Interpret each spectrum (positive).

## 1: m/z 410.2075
325.1879|6, 313.1543|28 [C18H21N2O3+], 297.1421|15, 250.1560|4, 245.1283|49 [C14H17N2O2+], 217.1338|100 [C13H17N2O+], 184.0573|8, 166.0862|8 [C9H12NO2+], 155.0816|23 [C7H11N2O2+], 127.0864|20 [C6H11N2O+], 120.0808|75 [C8H10N+], 86.0966|17 [C5H12N+]
Interpretation: [M+H]+ of C23H27N3O4; probably Pro-Phe-Phe, O=C(O)C(Cc1ccccc1)NC(=O)C(Cc1ccccc1)NC(=O)C1CCCN1 or a near isomer. Likely class: Carboxylic acids and derivatives. RT 2.5 min.
Possible structures for C23H27N3O4 [M+H]+ (probability): Pro-Phe-Phe, O=C(O)C(Cc1ccccc1)NC(=O)C(Cc1ccccc1)NC(=O)C1CCCN1 70% | other 30%

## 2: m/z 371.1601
371.1620|6 [precursor], 190.0869|8 [C11H12NO2+], 182.0813|94 [C9H12NO3+], 176.0819|6, 171.0765|10 [C7H11N2O3+], 165.0548|63 [C9H9O3+], 162.0914|57 [C10H12NO+], 147.0441|6 [C9H7O2+], 136.0758|64 [C8H10NO+], 123.0439|7 [C7H7O2+], 120.0809|100 [C8H10N+], 119.0492|6 [C8H7O+], 86.0965|15 [C5H12N+], 86.0601|5 [C4H8NO+]
Interpretation: Tentatively CC(=O)NC(Cc1ccccc1)C(=O)NC(Cc1ccc(O)cc1)C(=O)O or a related isomer (C20H22N2O5, [M+H]+). Likely class: Carboxylic acids and derivatives. RT 2.5 min.
Possible structures for C20H22N2O5 [M+H]+ (probability): CC(=O)NC(Cc1ccccc1)C(=O)NC(Cc1ccc(O)cc1)C(=O)O 68% | other 32%

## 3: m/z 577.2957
577.2957|100 [precursor], 480.2428|2 [C20H35N5NaO7+], 464.2115|43 [C19H31N5NaO7+], 407.1891|4, 361.1842|12, 350.1818|3, 294.1051|2, 156.0770|4 [C6H10N3O2+], 155.0816|2 [C7H11N2O2+], 136.0756|3 [C8H10NO+], 120.0807|7 [C8H10N+], 116.0705|2 [C5H10NO2+], 110.0715|3 [C5H8N3+], 86.0966|9 [C5H12N+]
Interpretation: Ion C25H42N6NaO8+, likely [M+Na]+ of C25H42N6O8; structure open. RT 2.6 min.

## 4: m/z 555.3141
424.2188|11 [C19H30N5O6+], 367.1982|10 [C17H27N4O5+], 353.1823|5 [C16H25N4O5+], 339.2036|14 [C16H27N4O4+], 302.2073|6 [C14H28N3O4+], 296.1595|7 [C14H22N3O4+], 268.1651|4 [C13H22N3O3+], 189.1233|5 [C8H17N2O3+], 183.0761|9 [C8H11N2O3+], 171.1127|5 [C8H15N2O2+], 155.0808|5 [C7H11N2O2+], 143.1179|6 [C7H15N2O+], 132.1021|5 [C6H14NO2+], 86.0965|100 [C5H12N+]
Interpretation: Ion C25H43N6O8+, likely [M+H]+ of C25H42N6O8; structure open. RT 2.6 min.

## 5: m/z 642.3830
454.3030|18, 426.3068|23, 341.2177|29, 313.2234|8 [C15H29N4O3+], 239.1753|17 [C13H23N2O2+], 228.1352|7 [C10H18N3O3+], 211.1807|20 [C12H23N2O+], 189.0865|36 [C7H13N2O4+], 171.1129|7 [C8H15N2O2+], 143.1179|23 [C7H15N2O+], 136.0762|7 [C8H10NO+], 120.0810|21 [C8H10N+], 86.0965|100 [C5H12N+], 86.0602|16 [C4H8NO+]
Interpretation: Ion C29H52N7O9+, likely [M+H]+ of C29H51N7O9; structure open. RT 2.7 min.

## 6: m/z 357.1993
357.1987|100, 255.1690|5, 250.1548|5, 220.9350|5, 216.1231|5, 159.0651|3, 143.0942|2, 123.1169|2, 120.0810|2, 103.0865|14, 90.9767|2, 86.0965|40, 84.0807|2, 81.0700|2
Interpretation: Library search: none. No formula scored well. By mass alone: 123.1169 C9H15+, 120.0810 C8H10N+, 103.0865 C4H11N2O+, 86.0965 C5H12N+, 81.0700 C6H9+. Often a marker: 86.0965 (leucine or isoleucine immonium); isomers are possible. RT 2.7 min.

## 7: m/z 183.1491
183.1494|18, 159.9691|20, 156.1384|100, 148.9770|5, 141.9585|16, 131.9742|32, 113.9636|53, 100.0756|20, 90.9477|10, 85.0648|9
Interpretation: Composition C10H19N2O+; not identified further. A better scan would help confirm this. RT 2.7 min.

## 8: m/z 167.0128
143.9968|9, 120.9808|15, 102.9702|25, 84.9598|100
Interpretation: Likely inorganic or metal-containing ion. RT 2.8 min.

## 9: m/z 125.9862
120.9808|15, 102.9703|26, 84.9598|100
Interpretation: Reads as calcium adduct ion (CaC3H4NO2+). RT 2.8 min.

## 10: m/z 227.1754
227.1755|65 [precursor], 199.1802|12 [C11H23N2O+], 182.1539|36 [C11H20NO+], 179.1182|6 [C10H15N2O+], 177.0361|7, 164.0831|5, 154.1588|13 [C10H20N+], 149.0709|100, 149.0055|10, 121.0756|6 [C7H9N2+], 115.0388|5, 114.0913|8 [C6H12NO+], 90.9766|30, 86.0965|92 [C5H12N+]
Interpretation: Ion C12H23N2O2+, likely [M+H]+ of C12H22N2O2; structure open. Likely class: Carboxylic acids and derivatives. RT 2.8 min.
Possible structures for C12H22N2O2 [M+H]+ (probability): Cyclo(L-leucyl-leucyl), CC(C)CC1NC(=O)C(CC(C)C)NC1=O 41% | Cyclo-(Leu-Ile), CCC(C)C1N=C(O)C(CC(C)C)N=C1O 7% | cyclo(L-isoleucyl-isoleucyl), CCC(C)C1NC(=O)C(C(C)CC)NC1=O 6% | other 46%

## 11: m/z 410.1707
245.0919|73 [C13H13N2O3+], 203.0813|50 [C11H11N2O2+], 175.0866|16 [C10H11N2O+], 166.0863|36 [C9H12NO2+], 157.0760|5 [C10H9N2+], 130.0651|12 [C9H8N+], 120.0808|100 [C8H10N+], 91.0541|7 [C7H7+]
Interpretation: Ion C22H24N3O5+, likely [M+H]+ of C22H23N3O5; structure open. Likely class: Carboxylic acids and derivatives. RT 2.8 min.
Possible structures for C22H23N3O5 [M+H]+ (probability): O=C(CC1NC(=O)C(Cc2ccccc2)NC1=O)NC(Cc1ccccc1)C(=O)O (in silico) 17% | other 83%

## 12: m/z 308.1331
290.2113|40, 272.2002|8, 249.0934|4, 159.0652|100 [C7H11O4+], 99.0440|21 [C5H7O2+], 86.0964|5
Interpretation: Ion C12H22NO8+, likely [M+NH4]+ of C12H18O8; structure open. A better scan would help confirm this. RT 2.8 min.
Possible structures for C12H18O8 [M+NH4]+ (probability): 2,3-diacetyloxypropyl 2-acetyloxypropanoate, CC(=O)OCC(COC(=O)C(C)OC(C)=O)OC(C)=O 10% | 2-(3-acetyloxypropanoyloxy)ethyl 3-acetyloxypropanoate, CC(=O)OCCC(=O)OCCOC(=O)CCOC(C)=O 7% | CC(=O)OCC(COC(C)=O)OC(=O)C(C)OC(C)=O (in silico) 3% | 5-(1,3-diacetyloxypropan-2-yloxy)-5-oxopentanoic acid, CC(=O)OCC(COC(C)=O)OC(=O)CCCC(=O)O 3% | other 77%

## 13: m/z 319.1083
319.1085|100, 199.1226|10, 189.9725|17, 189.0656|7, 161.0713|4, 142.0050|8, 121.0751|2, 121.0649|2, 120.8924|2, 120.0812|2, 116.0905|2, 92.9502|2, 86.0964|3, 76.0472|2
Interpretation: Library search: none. No formula scored well. By mass alone: 121.0649 C8H9O+, 120.0812 C8H10N+, 86.0964 C5H12N+. Often a marker: 86.0964 (leucine or isoleucine immonium); isomers are possible. RT 2.9 min.

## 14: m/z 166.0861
166.0864|71 [precursor], 142.9670|5, 138.0549|100 [C7H8NO2+], 120.0807|10 [C8H10N+], 120.0444|4 [C7H6NO+], 94.0650|9 [C6H8N+]
Interpretation: [M+H]+ of C9H11NO2; best candidate, uncertain: benzocaine, CCOC(=O)c1ccc(N)cc1. RT 3.0 min.
Possible structures for C9H11NO2 [M+H]+ (probability): benzocaine, CCOC(=O)c1ccc(N)cc1 67% | Ethyl 3-aminobenzoate, CCOC(=O)c1cccc(N)c1 10% | other 23%

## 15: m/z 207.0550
207.0550|13 [precursor], 197.0709|31, 179.0603|100 [C12H7N2+]
Interpretation: Likely phenazine-1-carboxylic acid, O=C(O)c1cccc2nc3ccccc3nc12 (C13H8N2O2, [M+H-H2O]+). RT 3.0 min.
Possible structures for C13H8N2O2 [M+H-H2O]+ (probability): phenazine-1-carboxylic acid, O=C(O)c1cccc2nc3ccccc3nc12 87% | other 13%

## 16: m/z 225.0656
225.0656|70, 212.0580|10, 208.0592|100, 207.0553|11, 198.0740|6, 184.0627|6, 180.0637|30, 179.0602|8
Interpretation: Likely phenazine-1-carboxylic acid, O=C(O)c1cccc2nc3ccccc3nc12 (C13H8N2O2, [M+H]+). RT 3.0 min.

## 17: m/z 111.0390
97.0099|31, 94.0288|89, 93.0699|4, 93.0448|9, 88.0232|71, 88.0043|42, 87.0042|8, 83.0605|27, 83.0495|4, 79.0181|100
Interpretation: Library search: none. No formula scored well. RT 3.0 min.

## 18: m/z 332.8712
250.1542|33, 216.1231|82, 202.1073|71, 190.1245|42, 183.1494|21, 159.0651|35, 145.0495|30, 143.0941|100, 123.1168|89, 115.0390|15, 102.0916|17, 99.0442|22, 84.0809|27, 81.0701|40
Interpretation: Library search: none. No formula scored well. By mass alone: 123.1168 C9H15+, 115.0390 C5H7O3+, 102.0916 C5H12NO+, 99.0442 C5H7O2+, 84.0809 C5H10N+, 81.0701 C6H9+. Often a marker: 84.0809 (lysine or pipecolate immonium); isomers are possible. RT 3.0 min.

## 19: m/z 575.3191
575.3192|100 [precursor], 350.1823|37 [C16H24N5O4+], 323.1961|44 [C17H27N2O4+], 253.1293|39, 235.1190|27 [C11H15N4O2+], 213.1241|5 [C10H17N2O3+], 198.1490|5 [C11H20NO2+], 195.1128|2 [C10H15N2O2+], 156.0768|54 [C6H10N3O2+], 126.0550|4 [C6H8NO2+], 120.0807|6 [C8H10N+], 110.0712|26 [C5H8N3+], 98.0601|3 [C5H8NO+], 86.0964|14 [C5H12N+]
Interpretation: Ion C28H43N6O7+, likely [M+H]+ of C28H42N6O7; structure open. RT 3.0 min.

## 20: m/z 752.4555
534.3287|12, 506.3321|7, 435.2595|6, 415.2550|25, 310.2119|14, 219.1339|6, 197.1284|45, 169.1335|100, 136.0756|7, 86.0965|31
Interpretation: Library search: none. No formula scored well. By mass alone: 169.1335 C9H17N2O+, 136.0756 C8H10NO+, 86.0965 C5H12N+. Often a marker: 86.0965 (leucine or isoleucine immonium); isomers are possible. RT 3.1 min.

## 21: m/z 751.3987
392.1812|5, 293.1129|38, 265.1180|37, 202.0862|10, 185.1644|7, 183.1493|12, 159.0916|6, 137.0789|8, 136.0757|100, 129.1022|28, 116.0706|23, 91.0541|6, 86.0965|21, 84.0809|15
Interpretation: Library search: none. No formula scored well. By mass alone: 159.0916 C10H11N2+, 136.0757 C8H10NO+, 129.1022 C6H13N2O+, 116.0706 C5H10NO2+, 91.0541 C7H7+, 86.0965 C5H12N+, 84.0809 C5H10N+. Often a marker: 136.0757 (tyrosine immonium), 86.0965 (leucine or isoleucine immonium), 84.0809 (lysine or pipecolate immonium); isomers are possible. RT 3.1 min.

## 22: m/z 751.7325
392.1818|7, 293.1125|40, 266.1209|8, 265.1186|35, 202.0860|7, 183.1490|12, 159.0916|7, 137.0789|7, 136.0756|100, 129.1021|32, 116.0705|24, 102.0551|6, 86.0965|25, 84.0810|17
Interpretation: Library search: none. No formula scored well. By mass alone: 159.0916 C10H11N2+, 136.0756 C8H10NO+, 129.1021 C6H13N2O+, 116.0705 C5H10NO2+, 102.0551 C4H8NO2+, 86.0965 C5H12N+, 84.0810 C5H10N+. Often a marker: 136.0756 (tyrosine immonium), 86.0965 (leucine or isoleucine immonium), 84.0810 (lysine or pipecolate immonium); isomers are possible. RT 3.1 min.

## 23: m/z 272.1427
272.1425|29 [precursor], 167.0855|100 [C13H11+], 88.0757|15
Interpretation: Best ion formula, uncertain: C20H18N+. RT 3.1 min.

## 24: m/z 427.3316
265.2271|80 [C16H29N2O+], 163.1116|87 [C11H15O+], 103.1229|100 [C5H15N2+], 86.0965|50 [C5H12N+]
Interpretation: Ion C27H43N2O2+, likely [M+H]+ of C27H42N2O2; structure open. Likely class: Benzene and substituted derivatives. RT 3.2 min.

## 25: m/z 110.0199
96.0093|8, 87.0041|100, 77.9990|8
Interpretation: Reads as magnesium adduct ion (MgC2H4N3O+). A better scan would help confirm this. RT 3.2 min.

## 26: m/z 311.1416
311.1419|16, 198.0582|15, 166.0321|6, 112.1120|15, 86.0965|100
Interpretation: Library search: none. Candidate ion formulas, none certain: C15H23N2O3S+ (score 0.89, explains 100%). The first would be C15H22N2O3S as [M+H]+. Under C15H23N2O3S+: peaks explained: 198.0582 C9H12NO2S+, 166.0321 C8H8NOS+, 112.1120 C7H14N+, 86.0965 C5H12N+. RT 3.2 min.

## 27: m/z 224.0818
224.0822|82 [precursor], 207.0553|100 [C13H7N2O+], 200.9726|10, 197.0710|8 [C12H9N2O+], 179.0603|36 [C12H7N2+], 177.9567|8, 159.9695|16, 155.9745|12, 141.9587|17, 131.9742|7, 113.9638|14
Interpretation: [M+H]+ of C13H9N3O; best candidate, uncertain: phenazine-1-carboxamide, NC(=O)c1cccc2nc3ccccc3nc12. A better scan would help confirm this. RT 3.3 min.
Possible structures for C13H9N3O [M+H]+ (probability): phenazine-1-carboxamide, NC(=O)c1cccc2nc3ccccc3nc12 61% | other 39%

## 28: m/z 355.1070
318.0971|7, 308.8985|9, 305.0697|99 [C13H13N4O3S+], 295.2416|6, 269.1111|8, 259.1184|100 [C13H15N4O2+], 257.1023|13 [C13H13N4O2+], 244.0940|17, 243.0875|9 [C12H11N4O2+], 235.0406|7, 219.0440|7 [C7H11N2O4S+], 166.0855|9 [C9H12NO2+], 120.0810|39 [C8H10N+], 119.8964|6
Interpretation: Ion C14H19N4O5S+, likely [M+H]+ of C14H18N4O5S; structure open. A better scan would help confirm this. RT 3.3 min.

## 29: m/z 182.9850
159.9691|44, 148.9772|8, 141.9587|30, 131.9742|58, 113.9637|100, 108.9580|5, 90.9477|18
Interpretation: Likely inorganic or metal-containing ion. RT 3.3 min.

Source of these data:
Source: Homo sapiens
Instrument: Q Exactive
Study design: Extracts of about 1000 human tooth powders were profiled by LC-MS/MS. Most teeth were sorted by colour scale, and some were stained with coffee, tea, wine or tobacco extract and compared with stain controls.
Clinical group: no disease reported
Method: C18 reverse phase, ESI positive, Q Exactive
Extract: methanol-water (1:1)
Material: tooth powder
Title: phase2 1000 teeth
Keywords: Teeth, Stains
